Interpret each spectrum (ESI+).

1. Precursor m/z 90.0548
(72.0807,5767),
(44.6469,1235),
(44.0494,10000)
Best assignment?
Tentatively Alanine, CC(N)C(=O)O (C3H7NO2, [M+H]+). Class: Carboxylic acids and derivatives. It comes off at 5.9 min. Energy setting: 50.
Peak formulas, by exact mass: m/z 44.0494 C2H6N+ (CH2O2 lost)
Candidates for C3H7NO2 [M+H]+, with the chance of each: Alanine, CC(N)C(=O)O 50%; Sarcosine, CNCC(=O)O 13%; not listed 37%

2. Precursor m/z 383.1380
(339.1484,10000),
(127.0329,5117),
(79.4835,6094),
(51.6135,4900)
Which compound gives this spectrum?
Best ion formula, uncertain: C16H23N4O5S+. This scan alone may not settle the call. It comes off at 5.9 min. Energy setting: 50.
Peak formulas, by exact mass: m/z 339.1484 C15H23N4O3S+ (CO2 lost); m/z 127.0329 C5H7N2S+

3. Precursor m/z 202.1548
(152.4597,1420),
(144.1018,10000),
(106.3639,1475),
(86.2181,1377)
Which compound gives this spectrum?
Ion formula C9H20N3O2+; adduct and structure open. This scan alone may not settle the call. It comes off at 5.9 min. Energy setting: 50.
Peak formulas, by exact mass: m/z 144.1018 C7H14NO2+ (C2H6N2 lost)

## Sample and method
Organism: Homo sapiens (uninfected)
MS platform: Thermo Orbitrap Exploris 240
This injection: health: uninfected; dose: 41 µM; time: 12 h; material: red blood cells; chromatography: HILIC; Atlantis Premier BEH Z-HILIC (100 x 2.1mm, 1.7um)
Data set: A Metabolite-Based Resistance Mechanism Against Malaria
